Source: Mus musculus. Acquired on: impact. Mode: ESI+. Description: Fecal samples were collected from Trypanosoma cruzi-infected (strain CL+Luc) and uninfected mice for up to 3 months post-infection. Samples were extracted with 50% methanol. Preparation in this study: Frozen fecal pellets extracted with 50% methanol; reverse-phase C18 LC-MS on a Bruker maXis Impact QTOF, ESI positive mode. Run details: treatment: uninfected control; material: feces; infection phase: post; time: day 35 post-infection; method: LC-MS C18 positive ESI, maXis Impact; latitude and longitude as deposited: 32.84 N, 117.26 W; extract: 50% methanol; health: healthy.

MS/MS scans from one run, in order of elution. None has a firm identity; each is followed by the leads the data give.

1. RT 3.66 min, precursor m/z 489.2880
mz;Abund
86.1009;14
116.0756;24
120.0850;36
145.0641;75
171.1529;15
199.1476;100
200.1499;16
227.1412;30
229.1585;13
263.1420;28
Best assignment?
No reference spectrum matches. No confident formula.

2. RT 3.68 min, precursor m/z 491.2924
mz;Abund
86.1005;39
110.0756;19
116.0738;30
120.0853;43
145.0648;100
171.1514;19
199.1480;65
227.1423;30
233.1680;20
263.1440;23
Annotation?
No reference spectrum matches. No confident formula.

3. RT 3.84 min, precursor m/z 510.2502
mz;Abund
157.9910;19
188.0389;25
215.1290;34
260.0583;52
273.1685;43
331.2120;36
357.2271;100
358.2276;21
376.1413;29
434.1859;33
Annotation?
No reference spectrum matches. Ranked ion formulas (unconfirmed): C26H40NO7S+, score 0.15.

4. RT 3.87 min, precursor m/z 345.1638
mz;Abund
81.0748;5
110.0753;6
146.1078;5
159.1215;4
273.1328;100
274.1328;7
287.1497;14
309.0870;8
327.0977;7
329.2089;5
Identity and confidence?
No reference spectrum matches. Ranked ion formulas (unconfirmed): C19H25N2O2S+, score 0.12.

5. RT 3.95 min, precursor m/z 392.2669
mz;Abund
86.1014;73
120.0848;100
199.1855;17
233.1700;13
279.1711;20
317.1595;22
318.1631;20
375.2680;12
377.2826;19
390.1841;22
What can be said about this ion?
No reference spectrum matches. No confident formula.

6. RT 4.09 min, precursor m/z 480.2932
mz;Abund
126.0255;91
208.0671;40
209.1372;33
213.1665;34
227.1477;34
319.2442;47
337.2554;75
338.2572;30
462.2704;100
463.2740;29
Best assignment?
Ion formula probably C26H42NO7+. The call may need more than this one scan. Some main peaks are unassigned, so the spectrum may be mixed.

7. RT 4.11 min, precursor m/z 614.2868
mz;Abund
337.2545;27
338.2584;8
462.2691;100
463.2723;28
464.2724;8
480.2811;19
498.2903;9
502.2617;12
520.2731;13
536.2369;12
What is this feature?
Tentatively 3-Sulfocholyltaurine, CC(CCC(=O)NCCS(=O)(=O)O)C1CCC2C3C(O)CC4CC(OS(=O)(=O)O)CCC4(C)C3CC(O)C12C or a related isomer (C26H45NO10S2, [M+NH4]+). The selected precursor is its M+1 isotope peak.

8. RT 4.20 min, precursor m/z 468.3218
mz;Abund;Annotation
83.0651;5;
86.1016;5;
110.0752;59;
156.0806;100;C11H10N+
157.0832;8;
180.1047;17;C10H14NO2+
344.1750;22;
345.1816;20;
422.3068;7;
466.2946;6;
What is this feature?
Tentatively CCC=CCC=CCC=CCC=CCC=CCCCCCC(=O)NC(Cc1ncc[nH]1)C(=O)O or a related isomer (C28H41N3O3, [M+H]+). This scan alone may not settle the call.
Ranked candidates for C28H41N3O3 [M+H]+: CCC=CCC=CCC=CCC=CCC=CCCCCCC(=O)NC(Cc1ncc[nH]1)C(=O)O, p=21% | not listed, p=79%

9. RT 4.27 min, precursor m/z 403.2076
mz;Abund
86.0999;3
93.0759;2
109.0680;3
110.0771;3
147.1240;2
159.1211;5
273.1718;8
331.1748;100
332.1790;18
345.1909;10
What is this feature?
Ion formula probably C21H32NaO6+. Another ion of the same compound would help confirm this. Some main peaks are unassigned, so the spectrum may be mixed.

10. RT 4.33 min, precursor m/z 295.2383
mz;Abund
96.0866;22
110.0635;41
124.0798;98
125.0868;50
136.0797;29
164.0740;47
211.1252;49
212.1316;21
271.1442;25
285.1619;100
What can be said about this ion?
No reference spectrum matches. No confident formula.

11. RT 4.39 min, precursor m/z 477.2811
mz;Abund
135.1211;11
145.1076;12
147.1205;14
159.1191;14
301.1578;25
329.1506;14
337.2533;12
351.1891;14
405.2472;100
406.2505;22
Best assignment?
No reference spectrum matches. No confident formula.

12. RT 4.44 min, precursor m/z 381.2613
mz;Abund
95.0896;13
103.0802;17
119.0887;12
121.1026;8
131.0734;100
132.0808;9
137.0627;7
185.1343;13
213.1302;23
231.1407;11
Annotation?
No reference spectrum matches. No confident formula.

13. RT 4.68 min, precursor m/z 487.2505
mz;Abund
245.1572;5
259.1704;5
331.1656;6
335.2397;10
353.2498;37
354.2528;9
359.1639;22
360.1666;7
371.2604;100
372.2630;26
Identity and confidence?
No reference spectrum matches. Ranked ion formulas (unconfirmed): C23H39N2O7S+, score 0.08.

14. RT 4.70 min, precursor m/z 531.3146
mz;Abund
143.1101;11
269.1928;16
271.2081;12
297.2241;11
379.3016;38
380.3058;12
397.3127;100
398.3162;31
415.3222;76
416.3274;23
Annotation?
Ion formula probably C27H48O8P+. This scan alone may not settle the call.

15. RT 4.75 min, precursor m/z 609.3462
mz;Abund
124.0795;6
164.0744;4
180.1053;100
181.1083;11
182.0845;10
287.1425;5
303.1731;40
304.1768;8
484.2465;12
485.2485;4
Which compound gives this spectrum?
Ion formula probably C40H46N2NaO2+. Another ion of the same compound would help confirm this. Some main peaks are unassigned, so the spectrum may be mixed.

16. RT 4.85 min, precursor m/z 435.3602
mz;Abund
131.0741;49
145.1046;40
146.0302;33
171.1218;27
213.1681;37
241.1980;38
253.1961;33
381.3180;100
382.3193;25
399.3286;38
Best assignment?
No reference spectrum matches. No confident formula.

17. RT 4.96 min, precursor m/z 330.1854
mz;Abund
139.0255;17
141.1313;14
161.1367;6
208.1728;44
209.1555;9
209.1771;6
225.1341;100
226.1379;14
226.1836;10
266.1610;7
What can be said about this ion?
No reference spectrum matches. Ranked ion formulas (unconfirmed): C15H28N3O3S+, score 0.13.

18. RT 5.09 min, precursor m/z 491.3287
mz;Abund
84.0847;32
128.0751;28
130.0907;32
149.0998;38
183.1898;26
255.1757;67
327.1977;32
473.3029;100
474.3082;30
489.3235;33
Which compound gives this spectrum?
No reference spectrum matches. No confident formula.

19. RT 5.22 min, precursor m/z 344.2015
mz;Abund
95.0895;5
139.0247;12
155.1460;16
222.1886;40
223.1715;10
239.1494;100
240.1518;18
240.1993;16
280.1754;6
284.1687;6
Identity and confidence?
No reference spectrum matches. Ranked ion formulas (unconfirmed): C16H30N3O3S+, score 0.13.

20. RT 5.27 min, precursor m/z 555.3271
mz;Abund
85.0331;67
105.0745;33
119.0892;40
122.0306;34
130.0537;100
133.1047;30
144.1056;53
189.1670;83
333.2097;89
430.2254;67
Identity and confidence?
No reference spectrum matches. No confident formula.

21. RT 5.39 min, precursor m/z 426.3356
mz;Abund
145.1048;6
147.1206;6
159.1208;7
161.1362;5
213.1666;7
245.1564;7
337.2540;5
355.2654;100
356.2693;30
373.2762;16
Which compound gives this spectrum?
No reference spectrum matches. Ranked ion formulas (unconfirmed): C28H44NO2+, score 0.11.

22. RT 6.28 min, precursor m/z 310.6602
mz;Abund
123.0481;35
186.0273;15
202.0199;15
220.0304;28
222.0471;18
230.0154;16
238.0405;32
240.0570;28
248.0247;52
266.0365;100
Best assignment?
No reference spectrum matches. No confident formula.

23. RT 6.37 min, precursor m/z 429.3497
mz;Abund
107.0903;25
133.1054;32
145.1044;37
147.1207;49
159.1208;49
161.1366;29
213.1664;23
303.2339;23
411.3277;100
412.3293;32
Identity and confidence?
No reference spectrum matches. No confident formula.

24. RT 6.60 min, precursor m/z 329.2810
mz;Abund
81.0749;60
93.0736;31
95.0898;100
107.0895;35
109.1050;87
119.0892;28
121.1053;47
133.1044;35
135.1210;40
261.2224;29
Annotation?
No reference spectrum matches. No confident formula.

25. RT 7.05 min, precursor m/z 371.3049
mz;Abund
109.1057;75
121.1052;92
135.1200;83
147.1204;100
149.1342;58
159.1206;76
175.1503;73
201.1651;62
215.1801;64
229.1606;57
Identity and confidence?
Ion formula probably C24H39N2O+. Some main peaks are unassigned, so the spectrum may be mixed.

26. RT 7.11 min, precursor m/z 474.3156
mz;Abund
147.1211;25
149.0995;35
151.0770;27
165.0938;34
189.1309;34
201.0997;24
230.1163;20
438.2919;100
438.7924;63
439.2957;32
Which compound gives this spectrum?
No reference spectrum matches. No confident formula. Neutral losses: 2 H2O to 438.2919.

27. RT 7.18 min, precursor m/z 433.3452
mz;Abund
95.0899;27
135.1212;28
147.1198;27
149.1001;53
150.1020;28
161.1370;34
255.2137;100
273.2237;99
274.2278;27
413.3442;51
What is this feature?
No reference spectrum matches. No confident formula.

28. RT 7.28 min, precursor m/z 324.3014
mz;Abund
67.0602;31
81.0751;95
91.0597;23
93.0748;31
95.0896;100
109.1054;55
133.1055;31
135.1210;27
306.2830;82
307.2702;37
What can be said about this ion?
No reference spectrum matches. No confident formula.

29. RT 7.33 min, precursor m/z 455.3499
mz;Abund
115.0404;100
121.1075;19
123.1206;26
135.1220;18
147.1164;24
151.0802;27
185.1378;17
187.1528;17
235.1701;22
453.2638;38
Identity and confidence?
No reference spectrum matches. No confident formula.

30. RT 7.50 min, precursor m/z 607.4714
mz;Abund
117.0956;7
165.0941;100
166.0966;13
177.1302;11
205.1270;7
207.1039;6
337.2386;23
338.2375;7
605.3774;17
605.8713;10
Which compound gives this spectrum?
Ion formula probably C38H64NaO4+. Another ion of the same compound would help confirm this. Some main peaks are unassigned, so the spectrum may be mixed.
